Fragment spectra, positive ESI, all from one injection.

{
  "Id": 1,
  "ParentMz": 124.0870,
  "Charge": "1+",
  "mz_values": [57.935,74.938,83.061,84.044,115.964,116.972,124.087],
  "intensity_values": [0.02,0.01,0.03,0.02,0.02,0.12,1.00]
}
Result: Likely inorganic or metal-containing ion. (p = 0.80). Retention 10.4 min.

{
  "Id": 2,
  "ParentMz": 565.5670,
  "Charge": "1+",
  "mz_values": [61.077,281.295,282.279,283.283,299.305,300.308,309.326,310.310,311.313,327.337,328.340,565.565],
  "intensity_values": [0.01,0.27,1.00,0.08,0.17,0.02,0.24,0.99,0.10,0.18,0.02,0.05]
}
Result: [M+H]+ of C36H72N2O2; probably N-[2-(hexadecanoylamino)ethyl]octadecanamide, CCCCCCCCCCCCCCCCCC(=O)NCCNC(=O)CCCCCCCCCCCCCCC or a near isomer. Class: Fatty Acyls. (p = 0.73). Retention 9.8 min.
Structure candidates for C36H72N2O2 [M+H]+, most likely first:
N-[2-(hexadecanoylamino)ethyl]octadecanamide, CCCCCCCCCCCCCCCCCC(=O)NCCNC(=O)CCCCCCCCCCCCCCC 0.73
none of these 0.27
Peaks:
281.295: C18H37N2+
282.279: C18H36NO+
299.305: C18H39N2O+
309.326: C20H41N2+
310.310: C20H40NO+
327.337: C20H43N2O+
565.565: precursor

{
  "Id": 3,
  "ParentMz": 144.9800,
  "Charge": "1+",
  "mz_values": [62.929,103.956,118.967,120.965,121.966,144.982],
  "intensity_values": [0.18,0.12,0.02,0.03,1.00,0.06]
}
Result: Likely inorganic or metal-containing ion. A better scan would help confirm this. (p = 0.78). Retention 10.3 min.

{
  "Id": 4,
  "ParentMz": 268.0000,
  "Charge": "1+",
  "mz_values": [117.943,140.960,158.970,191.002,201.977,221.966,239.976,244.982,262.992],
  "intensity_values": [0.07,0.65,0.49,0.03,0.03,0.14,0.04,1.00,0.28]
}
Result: Likely inorganic or metal-containing ion. (p = 0.80). Retention 10.0 min.

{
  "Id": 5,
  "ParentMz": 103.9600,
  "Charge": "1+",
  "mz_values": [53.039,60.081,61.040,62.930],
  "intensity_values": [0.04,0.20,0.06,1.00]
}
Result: Likely inorganic or metal-containing ion. A better scan would help confirm this. (p = 0.78). Retention 9.9 min.

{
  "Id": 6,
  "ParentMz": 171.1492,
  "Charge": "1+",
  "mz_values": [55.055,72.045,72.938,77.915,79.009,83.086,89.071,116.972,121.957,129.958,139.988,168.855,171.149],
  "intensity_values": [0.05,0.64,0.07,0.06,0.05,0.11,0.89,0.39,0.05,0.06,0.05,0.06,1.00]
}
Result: [M+H]+ of C9H18N2O; best candidate, uncertain: 3-Cyclohexyl-1,1-dimethylurea, CN(C)C(=O)NC1CCCCC1. (p = 0.57). Retention 10.0 min.
Structure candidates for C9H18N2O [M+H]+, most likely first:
3-Cyclohexyl-1,1-dimethylurea, CN(C)C(=O)NC1CCCCC1 0.57
none of these 0.43
Peaks:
55.055: C4H7+
72.045: C3H6NO+ loss of C6H13N
83.086: C6H11+ loss of C3H8N2O
89.071: C3H9N2O+ loss of C6H10
171.149: precursor

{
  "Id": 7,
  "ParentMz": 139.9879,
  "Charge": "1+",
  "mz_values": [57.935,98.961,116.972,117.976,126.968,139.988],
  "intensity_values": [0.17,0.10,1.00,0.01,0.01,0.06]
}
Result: Likely inorganic or metal-containing ion. (p = 0.80). Retention 10.8 min.

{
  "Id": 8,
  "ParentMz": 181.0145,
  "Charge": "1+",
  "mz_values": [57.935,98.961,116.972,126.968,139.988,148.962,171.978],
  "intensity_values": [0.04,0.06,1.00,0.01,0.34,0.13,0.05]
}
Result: Likely inorganic or metal-containing ion. (p = 0.80). Retention 10.3 min.

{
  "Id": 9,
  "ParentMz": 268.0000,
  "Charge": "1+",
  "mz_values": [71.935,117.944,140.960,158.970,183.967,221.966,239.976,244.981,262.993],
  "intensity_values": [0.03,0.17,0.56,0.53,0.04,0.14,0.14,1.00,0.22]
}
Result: Likely inorganic or metal-containing ion. (p = 0.80). Retention 10.5 min.

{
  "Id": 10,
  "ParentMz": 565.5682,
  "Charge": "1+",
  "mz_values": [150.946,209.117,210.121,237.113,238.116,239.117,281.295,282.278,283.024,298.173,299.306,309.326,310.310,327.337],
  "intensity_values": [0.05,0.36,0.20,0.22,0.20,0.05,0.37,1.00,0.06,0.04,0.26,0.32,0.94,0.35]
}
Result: The ion is C36H73N2O2+. Class: Fatty Acyls. (p = 1.00). Retention 10.3 min.
Peaks:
281.295: C18H37N2+
299.306: C18H39N2O+
309.326: C20H41N2+
310.310: C20H40NO+
327.337: C20H43N2O+

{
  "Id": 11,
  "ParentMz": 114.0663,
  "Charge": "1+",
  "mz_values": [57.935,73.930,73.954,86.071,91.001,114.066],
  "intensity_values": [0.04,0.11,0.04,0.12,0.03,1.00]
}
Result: [M+H]+ of C4H7N3O; best candidate, uncertain: Creatinine, CN1CC(=O)NC1=N. Retention 10.7 min.

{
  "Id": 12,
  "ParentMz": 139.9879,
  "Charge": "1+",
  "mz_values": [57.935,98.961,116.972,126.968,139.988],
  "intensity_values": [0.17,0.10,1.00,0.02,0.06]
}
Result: Likely inorganic or metal-containing ion. (p = 0.80). Retention 9.8 min.

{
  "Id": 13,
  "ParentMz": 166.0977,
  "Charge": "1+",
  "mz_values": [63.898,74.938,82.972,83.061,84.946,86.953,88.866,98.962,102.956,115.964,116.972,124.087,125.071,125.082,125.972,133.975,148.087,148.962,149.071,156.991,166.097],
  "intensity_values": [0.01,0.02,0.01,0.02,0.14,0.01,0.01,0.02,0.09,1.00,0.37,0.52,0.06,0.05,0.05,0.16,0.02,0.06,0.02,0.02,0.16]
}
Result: The ion is C8H12N3O+. A better scan would help confirm this. Some main peaks are unassigned, so the spectrum may be mixed. Retention 10.6 min.

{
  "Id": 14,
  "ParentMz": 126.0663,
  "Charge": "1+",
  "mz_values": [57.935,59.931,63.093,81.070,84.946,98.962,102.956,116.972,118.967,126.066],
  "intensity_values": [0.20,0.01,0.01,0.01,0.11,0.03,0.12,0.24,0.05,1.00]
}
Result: Tentative composition C5H8N3O+. Retention 9.9 min.

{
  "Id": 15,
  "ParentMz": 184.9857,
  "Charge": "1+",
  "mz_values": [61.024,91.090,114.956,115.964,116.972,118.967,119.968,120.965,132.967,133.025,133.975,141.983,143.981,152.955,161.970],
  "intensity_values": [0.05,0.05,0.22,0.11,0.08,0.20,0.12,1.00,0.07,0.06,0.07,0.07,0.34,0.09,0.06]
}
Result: Likely inorganic or metal-containing ion. (p = 0.80). Retention 10.2 min.

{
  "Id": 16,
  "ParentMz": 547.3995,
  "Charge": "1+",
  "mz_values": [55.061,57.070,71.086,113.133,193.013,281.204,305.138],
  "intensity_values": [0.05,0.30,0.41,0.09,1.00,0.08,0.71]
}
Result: Ion C33H55O6+, likely [M+H]+ of C33H54O6; structure open. Class: Benzene and substituted derivatives. (p = 1.00). Retention 10.1 min.
Structure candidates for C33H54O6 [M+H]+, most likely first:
Tris(2-ethylhexyl)trimellitate, CCCCC(CC)COC(=O)c1ccc(C(=O)OCC(CC)CCCC)c(C(=O)OCC(CC)CCCC)c1 0.30
tris(6-methylheptyl) benzene-1,2,4-tricarboxylate, CC(C)CCCCCOC(=O)c1ccc(C(=O)OCCCCCC(C)C)c(C(=O)OCCCCCC(C)C)c1 0.12
trioctyl benzene-1,2,4-tricarboxylate, CCCCCCCCOC(=O)c1ccc(C(=O)OCCCCCCCC)c(C(=O)OCCCCCCCC)c1 0.11
tris(2-ethylhexyl) benzene-1,2,3-tricarboxylate, CCCCC(CC)COC(=O)c1cccc(C(=O)OCC(CC)CCCC)c1C(=O)OCC(CC)CCCC 0.04
tris(6-methylheptyl) benzene-1,2,3-tricarboxylate, CC(C)CCCCCOC(=O)c1cccc(C(=O)OCCCCCC(C)C)c1C(=O)OCCCCCC(C)C 0.04
none of these 0.39
Peaks:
57.070: C4H9+
71.086: C5H11+
113.133: C8H17+
193.013: C9H5O5+
305.138: C17H21O5+

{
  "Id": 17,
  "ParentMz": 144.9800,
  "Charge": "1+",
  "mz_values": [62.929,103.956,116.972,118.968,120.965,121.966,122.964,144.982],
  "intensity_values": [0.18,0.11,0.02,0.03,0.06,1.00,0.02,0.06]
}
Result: Likely inorganic or metal-containing ion. (p = 0.80). Retention 9.8 min.

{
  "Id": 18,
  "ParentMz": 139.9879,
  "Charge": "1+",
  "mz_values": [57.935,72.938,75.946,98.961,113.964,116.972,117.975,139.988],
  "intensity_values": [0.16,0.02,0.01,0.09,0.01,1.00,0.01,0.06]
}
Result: Likely inorganic or metal-containing ion. (p = 0.80). Retention 10.3 min.

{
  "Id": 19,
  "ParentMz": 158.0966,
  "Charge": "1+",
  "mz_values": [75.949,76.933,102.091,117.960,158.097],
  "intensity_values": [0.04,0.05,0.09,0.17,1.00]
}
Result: Likely inorganic or metal-containing ion. A better scan would help confirm this. (p = 0.78). Retention 10.8 min.

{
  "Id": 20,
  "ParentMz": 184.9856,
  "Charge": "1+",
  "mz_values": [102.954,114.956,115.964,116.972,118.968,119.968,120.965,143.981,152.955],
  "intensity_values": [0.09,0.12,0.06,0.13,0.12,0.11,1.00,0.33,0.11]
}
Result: Likely inorganic or metal-containing ion. (p = 0.80). Retention 10.7 min.

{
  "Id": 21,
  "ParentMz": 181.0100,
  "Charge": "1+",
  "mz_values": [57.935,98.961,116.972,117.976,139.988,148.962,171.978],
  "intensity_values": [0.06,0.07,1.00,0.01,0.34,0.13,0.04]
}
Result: Likely inorganic or metal-containing ion. (p = 0.80). Retention 9.8 min.

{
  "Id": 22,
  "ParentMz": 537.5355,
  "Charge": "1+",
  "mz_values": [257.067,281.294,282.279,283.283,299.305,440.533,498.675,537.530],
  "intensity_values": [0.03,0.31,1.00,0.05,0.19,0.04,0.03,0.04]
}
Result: [M+H]+ of C34H68N2O2; a weak lead is N-[2-(hexadecanoylamino)ethyl]hexadecanamide, CCCCCCCCCCCCCCCC(=O)NCCNC(=O)CCCCCCCCCCCCCCC or something close to it. Class: Fatty Acyls. (p = 0.68). Retention 10.2 min.
Structure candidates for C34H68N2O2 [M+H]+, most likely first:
N-[2-(hexadecanoylamino)ethyl]hexadecanamide, CCCCCCCCCCCCCCCC(=O)NCCNC(=O)CCCCCCCCCCCCCCC 0.68
none of these 0.32
Peaks:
281.294: C18H37N2+
282.279: C18H36NO+
299.305: C18H39N2O+
537.530: precursor

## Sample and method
Organism or sample type: Mus musculus
MS platform: Q Exactive
Preparation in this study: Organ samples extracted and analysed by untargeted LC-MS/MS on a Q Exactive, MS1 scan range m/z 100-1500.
Run details: sex: female
Title: ABX 3D Mouse Plates 22-28
